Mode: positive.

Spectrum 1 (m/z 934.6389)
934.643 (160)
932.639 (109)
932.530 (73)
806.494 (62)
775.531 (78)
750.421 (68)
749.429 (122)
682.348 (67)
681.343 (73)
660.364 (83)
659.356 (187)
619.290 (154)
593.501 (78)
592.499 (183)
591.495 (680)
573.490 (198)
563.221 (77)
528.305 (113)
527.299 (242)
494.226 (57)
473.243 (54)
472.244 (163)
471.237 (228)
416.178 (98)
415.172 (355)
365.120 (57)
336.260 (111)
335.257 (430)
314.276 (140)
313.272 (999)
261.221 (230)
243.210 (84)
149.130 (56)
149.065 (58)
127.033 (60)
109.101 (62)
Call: Tentative composition C56H88NO10+. Observed at 10.1 min.
Peak formulas, by exact mass: m/z 775.531 C45H75O10+; m/z 750.421 C43H60NO10+; m/z 591.495 C37H67O5+; m/z 573.490 C40H63NO+•; m/z 528.305 C31H44O7+•; m/z 527.299 C31H43O7+; m/z 471.237 C27H35O7+; m/z 415.172 C23H27O7+; m/z 335.257 C21H35O3+; m/z 313.272 C19H37O3+; m/z 261.221 C18H29O+; m/z 243.210 C18H27+; m/z 109.101 C8H13+
Possible structures for C56H84O10 [M+NH4]+ (probability): CC(C)(C)c1cc(CCC(=O)OCC(CO)(COC(=O)CCc2cc(C(C)(C)C)c(O)c(C(C)(C)C)c2)COC(=O)CCc2cc(C(C)(C)C)c(O)c(C(C)(C)C)c2)cc(C(C)(C)C)c1O: 34%; not listed: 66%

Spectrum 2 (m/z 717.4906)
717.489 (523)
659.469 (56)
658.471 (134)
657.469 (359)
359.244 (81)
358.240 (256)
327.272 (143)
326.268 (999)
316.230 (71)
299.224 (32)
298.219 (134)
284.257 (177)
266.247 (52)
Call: Tentative composition C38H73N2O6S2+. Observed at 10.5 min.
Peak formulas, by exact mass: m/z 717.489 C38H73N2O6S2+ precursor; m/z 659.469 C37H71O5S2+; m/z 657.469 C36H69N2O4S2+; m/z 358.240 C19H36NO3S+; m/z 326.268 C19H36NO3+; m/z 316.230 C17H34NO2S+; m/z 298.219 C17H32NOS+; m/z 284.257 C17H34NO2+; m/z 266.247 C17H32NO+

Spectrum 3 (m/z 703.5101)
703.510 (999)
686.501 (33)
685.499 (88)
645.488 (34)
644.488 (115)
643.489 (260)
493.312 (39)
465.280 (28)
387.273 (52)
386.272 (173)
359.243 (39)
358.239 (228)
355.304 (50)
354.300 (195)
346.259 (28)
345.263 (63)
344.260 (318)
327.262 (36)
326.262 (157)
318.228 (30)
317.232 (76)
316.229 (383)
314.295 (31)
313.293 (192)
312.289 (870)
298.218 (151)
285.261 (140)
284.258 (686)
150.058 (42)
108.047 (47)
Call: Losses from the precursor: H2O to 685.499, C2H4O2 to 643.489. Observed at 10.8 min.

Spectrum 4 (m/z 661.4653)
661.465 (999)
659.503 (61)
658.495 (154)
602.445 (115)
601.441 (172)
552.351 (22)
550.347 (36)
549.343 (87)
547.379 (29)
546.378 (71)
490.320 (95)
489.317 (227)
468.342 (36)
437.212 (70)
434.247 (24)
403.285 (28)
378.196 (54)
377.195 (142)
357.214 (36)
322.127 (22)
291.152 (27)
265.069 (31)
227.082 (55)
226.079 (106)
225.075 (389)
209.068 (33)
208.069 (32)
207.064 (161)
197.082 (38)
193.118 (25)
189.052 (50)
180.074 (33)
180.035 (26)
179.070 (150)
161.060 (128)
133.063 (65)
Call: Tentative composition C37H66NaO8+. Observed at 10.9 min.
Peak formulas, by exact mass: m/z 661.465 C37H66NaO8+ precursor; m/z 601.441 C35H62NaO6+; m/z 489.317 C27H46NaO6+; m/z 437.212 C21H34NaO8+; m/z 265.069 C13H13O6+; m/z 225.075 C11H13O5+; m/z 207.064 C11H11O4+; m/z 193.118 C10H18NaO2+; m/z 189.052 C9H10NaO3+; m/z 179.070 C10H11O3+; m/z 161.060 C10H9O2+

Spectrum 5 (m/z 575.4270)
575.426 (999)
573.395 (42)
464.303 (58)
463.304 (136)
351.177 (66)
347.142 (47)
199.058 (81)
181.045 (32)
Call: Tentative composition C33H60NaO6+. Observed at 11.1 min.
Peak formulas, by exact mass: m/z 575.426 C33H60NaO6+ precursor; m/z 463.304 C25H44NaO6+; m/z 351.177 C17H28NaO6+; m/z 199.058 C7H12NaO5+
Possible structures for C33H60O6 [M+Na]+ (probability): tris(2-ethylhexyl) cyclohexane-1,2,4-tricarboxylate, CCCCC(CC)COC(=O)C1CCC(C(=O)OCC(CC)CCCC)C(C(=O)OCC(CC)CCCC)C1: 5%; tris(2-ethylhexyl) cyclohexane-1,3,5-tricarboxylate, CCCCC(CC)COC(=O)C1CC(C(=O)OCC(CC)CCCC)CC(C(=O)OCC(CC)CCCC)C1: 4%; tris(6-methylheptyl) cyclohexane-1,2,4-tricarboxylate, CC(C)CCCCCOC(=O)C1CCC(C(=O)OCCCCCC(C)C)C(C(=O)OCCCCCC(C)C)C1: 3%; not listed: 88%

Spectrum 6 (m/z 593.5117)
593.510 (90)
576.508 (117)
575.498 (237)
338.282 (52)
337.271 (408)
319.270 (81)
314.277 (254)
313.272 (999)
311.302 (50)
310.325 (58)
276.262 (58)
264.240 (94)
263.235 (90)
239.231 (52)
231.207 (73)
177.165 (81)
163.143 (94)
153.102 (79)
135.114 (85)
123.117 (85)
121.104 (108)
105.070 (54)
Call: Losses from the precursor: H2O to 575.498. Low-mass fragments fit 163.143 C7H19N2O2+, 153.102 C8H13N2O+, 123.117 C9H15+, 105.070 C8H9+. Formula candidates: C35H70NaO5+, score 0.09. Observed at 11.1 min.

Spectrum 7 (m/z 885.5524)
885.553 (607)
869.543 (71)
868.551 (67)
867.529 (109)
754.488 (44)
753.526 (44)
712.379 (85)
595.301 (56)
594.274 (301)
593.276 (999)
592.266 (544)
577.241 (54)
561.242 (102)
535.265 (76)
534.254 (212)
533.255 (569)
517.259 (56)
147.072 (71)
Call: Ion C55H73N4O6+, likely [M+H]+ of C55H72N4O6; structure open. A better scan would help confirm this. Observed at 11.4 min.
Peak formulas, by exact mass: m/z 885.553 C55H73N4O6+ precursor; m/z 595.301 C38H43O6+; m/z 594.274 C41H38O4+•; m/z 593.276 C35H37N4O5+; m/z 592.266 C37H38NO6+; m/z 577.241 C34H33N4O5+; m/z 534.254 C39H34O2+•; m/z 533.255 C33H33N4O3+
Possible structures for C55H72N4O6 [M+H]+ (probability): Pheophytin-b, C=Cc1c(C)c2cc3nc(c4c5[nH]c(cc6nc(cc1[nH]2)C(C=O)=C6CC)c(C)c5C(=O)C4C(=O)OC)C(CCC(=O)OCC=C(C)CCCC(C)CCCC(C)CCCC(C)C)C3C: 14%; C=CC1=C(C)c2cc3[nH]c(c4c5nc(cc6[nH]c(cc1n2)c(C=O)c6CC)C(C)=C5C(=O)C4C(=O)OC)C(CCC(=O)OCC=C(C)CCCC(C)CCCC(C)CCCC(C)C)C3C: 6%; CCC1=C(C)c2cc3[nH]c(cc4nc(c5c6[nH]c(cc1n2)c(C)c6C(O)=C5C(=O)OC)C(CCC(=O)OCC=C(C)CCCC(C)CCCC(C)CCCC(C)C)=C4C)c(C)c3C(C)=O: 3%; C=CC1=C(CO)c2cc3[nH]c(cc4nc(c5c6[nH]c(cc1n2)c(C)c6C(O)=C5C(=O)OC)C(CCC(=O)OCC=C(C)CCCC(C)CCCC(C)CCCC(C)C)C4C)c(C)c3C=C: 3%; C=Cc1c(C=O)c2cc3nc(c4c5[nH]c(cc6nc(cc1[nH]2)C(C)=C6CC)c(C)c5C(O)=C4C(=O)OC)C(CCC(=O)OCC=C(C)CCCC(C)CCCC(C)CCCC(C)C)C3C: 3%; not listed: 71%

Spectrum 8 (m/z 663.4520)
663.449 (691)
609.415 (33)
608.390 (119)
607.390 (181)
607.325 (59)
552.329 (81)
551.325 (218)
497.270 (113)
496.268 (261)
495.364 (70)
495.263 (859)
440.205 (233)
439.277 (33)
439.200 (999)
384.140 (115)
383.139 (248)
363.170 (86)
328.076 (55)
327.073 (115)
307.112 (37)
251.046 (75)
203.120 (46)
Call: [M+H]+ of C42H63O4P, probably Tris(2,4-di-tert-butylphenyl)phosphate, CC(C)(C)c1ccc(OP(=O)(Oc2ccc(C(C)(C)C)cc2C(C)(C)C)Oc2ccc(C(C)(C)C)cc2C(C)(C)C)c(C(C)(C)C)c1. Observed at 11.7 min.
Peak formulas, by exact mass: m/z 663.449 C42H64O4P+ precursor; m/z 607.390 C38H56O4P+; m/z 551.325 C34H48O4P+; m/z 495.263 C30H40O4P+; m/z 439.200 C26H32O4P+; m/z 383.139 C22H24O4P+; m/z 363.170 C20H28O4P+; m/z 251.046 C12H12O4P+
Possible structures for C42H63O4P [M+H]+ (probability): Tris(2,4-di-tert-butylphenyl)phosphate, CC(C)(C)c1ccc(OP(=O)(Oc2ccc(C(C)(C)C)cc2C(C)(C)C)Oc2ccc(C(C)(C)C)cc2C(C)(C)C)c(C(C)(C)C)c1: 82%; not listed: 18%

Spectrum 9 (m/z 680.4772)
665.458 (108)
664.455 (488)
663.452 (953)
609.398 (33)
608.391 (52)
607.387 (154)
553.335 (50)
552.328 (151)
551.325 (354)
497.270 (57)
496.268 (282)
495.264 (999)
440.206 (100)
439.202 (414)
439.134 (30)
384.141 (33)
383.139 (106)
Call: [M+NH4]+ of C42H63O4P, probably Tris(2,4-di-tert-butylphenyl)phosphate, CC(C)(C)c1ccc(OP(=O)(Oc2ccc(C(C)(C)C)cc2C(C)(C)C)Oc2ccc(C(C)(C)C)cc2C(C)(C)C)c(C(C)(C)C)c1. Observed at 11.7 min.
Peak formulas, by exact mass: m/z 663.452 C42H64O4P+; m/z 607.387 C38H56O4P+; m/z 551.325 C34H48O4P+; m/z 495.264 C30H40O4P+; m/z 439.202 C26H32O4P+; m/z 383.139 C22H24O4P+
Possible structures for C42H63O4P [M+NH4]+ (probability): Tris(2,4-di-tert-butylphenyl)phosphate, CC(C)(C)c1ccc(OP(=O)(Oc2ccc(C(C)(C)C)cc2C(C)(C)C)Oc2ccc(C(C)(C)C)cc2C(C)(C)C)c(C(C)(C)C)c1: 79%; not listed: 21%

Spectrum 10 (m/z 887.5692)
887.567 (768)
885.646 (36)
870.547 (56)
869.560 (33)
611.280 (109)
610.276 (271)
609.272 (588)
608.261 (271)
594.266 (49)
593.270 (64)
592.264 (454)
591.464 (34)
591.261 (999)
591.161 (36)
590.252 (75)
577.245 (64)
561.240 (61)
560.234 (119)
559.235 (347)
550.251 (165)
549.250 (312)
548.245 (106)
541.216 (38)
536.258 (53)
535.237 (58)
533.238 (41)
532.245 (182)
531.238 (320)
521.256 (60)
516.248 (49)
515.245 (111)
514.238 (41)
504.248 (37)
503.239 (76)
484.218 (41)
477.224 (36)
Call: Tentative composition C55H75N4O6+. A better scan would help confirm this. Observed at 11.8 min.
Peak formulas, by exact mass: m/z 887.567 C55H75N4O6+ precursor; m/z 609.272 C35H37N4O6+; m/z 608.261 C35H36N4O6+•; m/z 591.261 C35H35N4O5+; m/z 590.252 C37H36NO6+; m/z 577.245 C34H33N4O5+; m/z 559.235 C34H31N4O4+; m/z 549.250 C33H33N4O4+; m/z 533.238 C29H33N4O6+; m/z 531.238 C33H31N4O3+; m/z 515.245 C33H31N4O2+; m/z 514.238 C35H32NO3+; m/z 503.239 C31H35O6+
Possible structures for C55H74N4O6 [M+H]+ (probability): Bacteriochlorophyll B, CC=C1c2cc3[nH]c4c(c3C)C(=O)C(C(=O)OC)c4c3nc(cc4[nH]c(cc(n2)C1C)c(C(C)=O)c4C)C(C)C3CCC(=O)OCC=C(C)CCCC(C)CCCC(C)CCCC(C)C: 20%; not listed: 80%

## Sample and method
Organism: Alcyonacea (coral)
Acquired on: maXis 4G
Preparation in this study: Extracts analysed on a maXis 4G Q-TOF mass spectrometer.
Study design: Extracts of coral samples and some cyanobacterial collections were profiled by LC-MS/MS for a GNPS molecular networking survey.
Material: coral extract
Method: maXis 4G, LC-MS/MS
Project: SIO coral
Repository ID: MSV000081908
